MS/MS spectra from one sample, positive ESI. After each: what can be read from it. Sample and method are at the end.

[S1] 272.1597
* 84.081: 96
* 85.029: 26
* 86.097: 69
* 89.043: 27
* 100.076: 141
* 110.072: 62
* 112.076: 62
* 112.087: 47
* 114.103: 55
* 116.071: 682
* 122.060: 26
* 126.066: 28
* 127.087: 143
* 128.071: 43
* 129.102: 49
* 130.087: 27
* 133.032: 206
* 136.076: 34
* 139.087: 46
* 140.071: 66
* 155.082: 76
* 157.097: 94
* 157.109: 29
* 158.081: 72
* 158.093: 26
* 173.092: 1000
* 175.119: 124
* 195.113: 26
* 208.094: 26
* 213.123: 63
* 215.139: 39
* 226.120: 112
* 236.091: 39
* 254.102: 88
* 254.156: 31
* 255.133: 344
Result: Mass differences fit NH3 to 255.133. Ranked ion formulas (unconfirmed): C12H22N3O4+ (score 0.80, explains 77%). Top candidate: [M+H]+ of C12H21N3O4. Under C12H22N3O4+: fragments: 255.133 C12H19N2O4+, 213.123 C10H17N2O3+, 173.092 C7H13N2O3+, 158.081 C7H12NO3+, 157.097 C7H13N2O2+, 155.082 C7H11N2O2+, 140.071 C7H10NO2+, 139.087 C7H11N2O+, 129.102 C6H13N2O+, 128.071 C6H10NO2+, 127.087 C6H11N2O+, 116.071 C5H10NO2+, 114.103 C5H12N3+, 112.087 C5H10N3+, 112.076 C6H10NO+, 110.072 C5H8N3+, 100.076 C5H10NO+, 86.097 C5H12N+, 84.081 C5H10N+. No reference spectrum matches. Retention time: 0.3 min.

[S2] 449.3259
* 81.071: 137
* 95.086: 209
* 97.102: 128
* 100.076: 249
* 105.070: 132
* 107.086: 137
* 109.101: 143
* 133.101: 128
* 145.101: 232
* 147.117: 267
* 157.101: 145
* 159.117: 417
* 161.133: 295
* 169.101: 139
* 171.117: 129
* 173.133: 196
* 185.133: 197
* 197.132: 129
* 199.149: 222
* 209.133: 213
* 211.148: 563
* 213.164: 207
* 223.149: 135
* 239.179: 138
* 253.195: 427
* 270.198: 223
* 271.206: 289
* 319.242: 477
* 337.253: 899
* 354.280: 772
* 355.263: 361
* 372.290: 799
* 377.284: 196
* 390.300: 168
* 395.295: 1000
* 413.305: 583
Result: Ion formula C27H45O5+; adduct and structure open. This scan alone may not settle the call. Estimated probability 0.98. Retention time: 4.6 min.
Ranked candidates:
  CC(CCCC(C)C1C(O)CC2C3C(O)CC4CC(O)CCC4(C)C3CC(O)C21C)C(=O)O as [M+H-H2O]+ (0.13)
  7beta,12alpha-Dihydroxy-3-oxo-5beta-cholestan-26-oic acid, CC(CCCC(C)C1CCC2C3C(O)CC4CC(=O)CCC4(C)C3CC(O)C12C)C(=O)O as [M+H]+ (0.06)
  something else (0.81)
Peak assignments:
  413.305 C27H41O3+ (loss of 2 H2O)
  395.295 C27H39O2+ (loss of 3 H2O)
  377.284 C27H37O+ (loss of H8O4)
  355.263 C24H35O2+ (loss of C3H10O3)
  337.253 C24H33O+
  319.242 C24H31+
  271.206 C19H27O+
  270.198 C19H26O+•
  239.179 C18H23+
  223.149 C17H19+
  213.164 C16H21+
  211.148 C16H19+
  209.133 C16H17+
  199.149 C15H19+
  197.132 C15H17+
  185.133 C14H17+
  173.133 C13H17+
  171.117 C13H15+
  169.101 C13H13+
  161.133 C12H17+
  159.117 C12H15+
  157.101 C12H13+
  147.117 C11H15+
  145.101 C11H13+
  133.101 C10H13+
  109.101 C8H13+
  107.086 C8H11+
  105.070 C8H9+
  97.102 C7H13+
  95.086 C7H11+
  81.071 C6H9+

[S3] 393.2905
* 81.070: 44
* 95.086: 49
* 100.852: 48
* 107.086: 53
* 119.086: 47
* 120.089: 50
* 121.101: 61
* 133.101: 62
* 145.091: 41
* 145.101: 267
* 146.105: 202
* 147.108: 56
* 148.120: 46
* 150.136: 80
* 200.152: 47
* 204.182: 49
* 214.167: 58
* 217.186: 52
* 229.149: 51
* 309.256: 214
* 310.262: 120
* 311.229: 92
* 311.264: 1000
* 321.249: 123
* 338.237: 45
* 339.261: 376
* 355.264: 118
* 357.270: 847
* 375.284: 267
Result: Best ion formula, uncertain: C24H39O4+. What was isolated is the M+2 isotope of that ion. Retention time: 5.5 min.

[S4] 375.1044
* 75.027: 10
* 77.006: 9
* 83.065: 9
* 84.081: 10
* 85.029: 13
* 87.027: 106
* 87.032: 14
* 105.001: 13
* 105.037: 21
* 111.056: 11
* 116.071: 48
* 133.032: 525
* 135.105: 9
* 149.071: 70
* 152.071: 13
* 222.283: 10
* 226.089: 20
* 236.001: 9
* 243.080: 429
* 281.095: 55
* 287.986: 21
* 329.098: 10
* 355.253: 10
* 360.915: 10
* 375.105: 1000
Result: Ranked ion formulas (unconfirmed): C15H23N2O5S2+ (score 0.66, explains 87%). Top candidate: [M+H]+ of C15H22N2O5S2. Under C15H23N2O5S2+: assigned ions: 281.095 C13H17N2O3S+, 243.080 C10H15N2O3S+, 149.071 C8H9N2O+, 133.032 C5H9O2S+, 116.071 C5H10NO2+, 87.027 C4H7S+. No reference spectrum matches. Retention time: 0.8 min.

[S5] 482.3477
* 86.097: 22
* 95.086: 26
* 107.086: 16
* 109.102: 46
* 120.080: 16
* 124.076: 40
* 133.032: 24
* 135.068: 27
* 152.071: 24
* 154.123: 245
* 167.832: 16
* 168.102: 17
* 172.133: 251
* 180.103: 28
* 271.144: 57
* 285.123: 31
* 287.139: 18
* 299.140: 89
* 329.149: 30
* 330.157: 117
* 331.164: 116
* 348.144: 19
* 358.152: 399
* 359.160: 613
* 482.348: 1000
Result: By mass alone: 172.133 C9H18NO2+, 154.123 C9H16NO+, 124.076 C7H10NO+, 109.102 C8H13+. Formula: undetermined. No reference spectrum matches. Retention time: 4.5 min.

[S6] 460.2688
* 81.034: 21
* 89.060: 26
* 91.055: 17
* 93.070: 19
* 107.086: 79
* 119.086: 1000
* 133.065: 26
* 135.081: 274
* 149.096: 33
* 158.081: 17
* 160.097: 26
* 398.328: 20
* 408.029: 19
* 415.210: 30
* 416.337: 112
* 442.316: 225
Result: Ranked ion formulas (unconfirmed): C26H38NO6+ (score 0.81, explains 67%). Under C26H38NO6+: main product ions: 135.081 C9H11O+, 119.086 C9H11+, 107.086 C8H11+. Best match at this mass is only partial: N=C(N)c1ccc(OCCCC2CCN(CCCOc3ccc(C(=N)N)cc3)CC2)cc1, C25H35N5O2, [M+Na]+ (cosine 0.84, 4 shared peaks). Retention time: 5.8 min.

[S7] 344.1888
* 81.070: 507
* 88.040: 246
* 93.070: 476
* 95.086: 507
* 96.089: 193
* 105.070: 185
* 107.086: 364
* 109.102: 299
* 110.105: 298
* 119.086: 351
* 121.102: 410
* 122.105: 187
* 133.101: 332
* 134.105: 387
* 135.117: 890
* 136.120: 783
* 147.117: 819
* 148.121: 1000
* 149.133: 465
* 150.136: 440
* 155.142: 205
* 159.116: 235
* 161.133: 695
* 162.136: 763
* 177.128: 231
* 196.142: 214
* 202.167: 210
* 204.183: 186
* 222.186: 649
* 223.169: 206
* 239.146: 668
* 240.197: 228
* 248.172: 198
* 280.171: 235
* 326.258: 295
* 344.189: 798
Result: Likely formula C17H29NO4S ([M+H]+, ion C17H30NO4S+). This scan alone may not settle the call. Estimated probability 0.73. Retention time: 4.9 min.
Peak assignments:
  344.189 C17H30NO4S+ precursor
  240.197 C14H26NO2+
  239.146 C14H23OS+
  223.169 C14H23O2+
  222.186 C14H24NO+
  177.128 C12H17O+
  161.133 C12H17+
  159.116 C12H15+
  155.142 C10H19O+
  149.133 C11H17+
  147.117 C11H15+
  135.117 C10H15+
  133.101 C10H13+
  119.086 C9H11+
  109.102 C8H13+
  107.086 C8H11+
  105.070 C8H9+
  95.086 C7H11+
  93.070 C7H9+
  88.040 C3H6NO2+
  81.070 C6H9+

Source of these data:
Species: Mus musculus
Acquired on: Q Exactive
Method: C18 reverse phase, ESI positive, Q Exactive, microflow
Material: feces
Treatment: normal diet (control)
Health: healthy
Extract: methanol-water (4:1)
Time: day 61
Study: 09182020 Mouse diet study microflow
MassIVE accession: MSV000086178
